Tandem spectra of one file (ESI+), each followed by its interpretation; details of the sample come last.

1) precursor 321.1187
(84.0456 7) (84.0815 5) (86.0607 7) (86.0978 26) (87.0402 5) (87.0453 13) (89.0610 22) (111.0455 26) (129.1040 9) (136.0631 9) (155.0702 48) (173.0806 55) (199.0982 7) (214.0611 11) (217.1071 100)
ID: Low-mass fragments fit 86.0607 C4H8NO+, 84.0815 C5H10N+. Formula candidates: C14H17N4O5+ 0.25. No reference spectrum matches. tR 1.8 min.

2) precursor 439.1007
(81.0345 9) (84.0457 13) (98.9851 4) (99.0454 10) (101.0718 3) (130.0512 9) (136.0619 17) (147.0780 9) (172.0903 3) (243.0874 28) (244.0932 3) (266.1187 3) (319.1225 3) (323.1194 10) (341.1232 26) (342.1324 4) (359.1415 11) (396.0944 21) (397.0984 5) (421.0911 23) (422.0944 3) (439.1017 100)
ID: Likely formula C17H19N4O8P ([M+H]+, ion C17H20N4O8P+). tR 1.8 min.

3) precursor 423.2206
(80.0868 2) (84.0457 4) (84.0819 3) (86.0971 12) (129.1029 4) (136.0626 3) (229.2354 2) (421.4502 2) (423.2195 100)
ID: Low-mass fragments fit 129.1029 C6H13N2O+, 86.0971 C5H12N+. Commonly read as 86.0971 (leucine or isoleucine immonium), though other structures fit. Formula candidates: C26H32ClN2O+ 0.29. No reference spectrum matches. tR 2.0 min.

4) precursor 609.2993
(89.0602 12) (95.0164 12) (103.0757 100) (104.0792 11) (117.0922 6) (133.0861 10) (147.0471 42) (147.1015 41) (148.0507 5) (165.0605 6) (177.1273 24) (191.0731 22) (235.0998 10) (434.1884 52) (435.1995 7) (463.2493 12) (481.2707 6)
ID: Low-mass fragments fit 103.0757 C5H11O2+, 89.0602 C4H9O2+. Formula: undetermined. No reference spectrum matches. tR 3.1 min.

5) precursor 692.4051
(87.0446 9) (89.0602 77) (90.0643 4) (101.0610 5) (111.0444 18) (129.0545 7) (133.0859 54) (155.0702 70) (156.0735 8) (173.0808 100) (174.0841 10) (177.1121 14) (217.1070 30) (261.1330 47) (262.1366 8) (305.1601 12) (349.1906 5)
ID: [M+NH4]+ of C30H58O16; a weak lead is O=C(O)CCCCC(=O)OCCOCCOCCOCCOCCOCCOCCOCCOCCOCCOCCOCCO or something close to it. tR 3.2 min.
Ranked candidates for C30H58O16 [M+NH4]+: O=C(O)CCCCC(=O)OCCOCCOCCOCCOCCOCCOCCOCCOCCOCCOCCOCCO 0.37; not listed 0.63
Fragment ions: 305.1601 = C14H25O7+; 261.1330 = C12H21O6+; 217.1070 = C10H17O5+; 177.1121 = C8H17O4+; 173.0808 = C8H13O4+; 133.0859 = C6H13O3+; 129.0545 = C6H9O3+; 111.0444 = C6H7O2+; 89.0602 = C4H9O2+; 87.0446 = C4H7O2+

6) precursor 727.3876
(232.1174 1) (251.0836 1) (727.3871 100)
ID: Tentative composition C32H64KO15+. Another ion of the same compound would help confirm this. tR 3.7 min.

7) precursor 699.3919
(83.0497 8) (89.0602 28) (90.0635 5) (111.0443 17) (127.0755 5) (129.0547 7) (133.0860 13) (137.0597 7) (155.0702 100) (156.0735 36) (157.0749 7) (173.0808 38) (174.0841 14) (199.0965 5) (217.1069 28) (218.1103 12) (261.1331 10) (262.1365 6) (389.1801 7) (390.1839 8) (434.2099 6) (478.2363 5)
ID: Tentative composition C31H64KO14+. Another ion of the same compound would help confirm this. tR 4.3 min.
Fragment ions: 261.1331 = C12H21O6+; 217.1069 = C10H17O5+; 199.0965 = C10H15O4+; 173.0808 = C8H13O4+; 137.0597 = C8H9O2+; 133.0860 = C6H13O3+; 129.0547 = C6H9O3+; 127.0755 = C7H11O2+; 111.0443 = C6H7O2+; 89.0602 = C4H9O2+; 83.0497 = C5H7O+

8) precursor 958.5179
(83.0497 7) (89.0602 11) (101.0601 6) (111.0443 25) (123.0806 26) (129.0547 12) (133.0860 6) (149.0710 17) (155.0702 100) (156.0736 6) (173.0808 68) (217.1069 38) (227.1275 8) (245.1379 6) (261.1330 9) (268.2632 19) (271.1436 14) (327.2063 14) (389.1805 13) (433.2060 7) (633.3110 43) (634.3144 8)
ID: Low-mass fragments fit 111.0443 C6H7O2+, 101.0601 C5H9O2+, 89.0602 C4H9O2+, 83.0497 C5H7O+. Formula: undetermined. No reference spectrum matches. tR 5.3 min.

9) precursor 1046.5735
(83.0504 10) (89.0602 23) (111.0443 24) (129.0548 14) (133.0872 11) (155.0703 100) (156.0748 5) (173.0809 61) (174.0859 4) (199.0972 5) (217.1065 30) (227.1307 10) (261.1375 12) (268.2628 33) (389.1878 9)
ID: Low-mass fragments fit 111.0443 C6H7O2+, 89.0602 C4H9O2+. Commonly read as 89.0602 (polyethylene glycol unit), though other structures fit. Formula: undetermined. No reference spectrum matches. tR 5.3 min.

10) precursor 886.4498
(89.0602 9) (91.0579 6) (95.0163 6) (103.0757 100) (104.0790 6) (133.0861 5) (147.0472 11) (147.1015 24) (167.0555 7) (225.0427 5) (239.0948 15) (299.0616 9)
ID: Low-mass fragments fit 103.0757 C5H11O2+, 89.0602 C4H9O2+. Formula: undetermined. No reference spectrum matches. tR 9.8 min.

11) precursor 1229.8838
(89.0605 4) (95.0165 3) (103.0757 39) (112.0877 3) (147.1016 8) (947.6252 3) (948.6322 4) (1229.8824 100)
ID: Low-mass fragments fit 103.0757 C5H11O2+, 89.0605 C4H9O2+. Formula: undetermined. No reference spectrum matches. tR 10.7 min.

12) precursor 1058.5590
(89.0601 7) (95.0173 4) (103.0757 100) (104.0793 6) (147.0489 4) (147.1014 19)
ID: Low-mass fragments fit 103.0757 C5H11O2+, 89.0601 C4H9O2+. Formula: undetermined. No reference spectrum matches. tR 10.7 min.

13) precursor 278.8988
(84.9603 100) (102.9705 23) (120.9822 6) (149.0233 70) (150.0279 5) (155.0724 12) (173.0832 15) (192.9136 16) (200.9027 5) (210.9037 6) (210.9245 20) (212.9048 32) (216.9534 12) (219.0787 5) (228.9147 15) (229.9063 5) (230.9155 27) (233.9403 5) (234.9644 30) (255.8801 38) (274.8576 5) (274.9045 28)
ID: Likely inorganic or metal-containing ion. tR 11.1 min.

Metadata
Source: Homo sapiens
Mass spectrometer: Q Exactive
Study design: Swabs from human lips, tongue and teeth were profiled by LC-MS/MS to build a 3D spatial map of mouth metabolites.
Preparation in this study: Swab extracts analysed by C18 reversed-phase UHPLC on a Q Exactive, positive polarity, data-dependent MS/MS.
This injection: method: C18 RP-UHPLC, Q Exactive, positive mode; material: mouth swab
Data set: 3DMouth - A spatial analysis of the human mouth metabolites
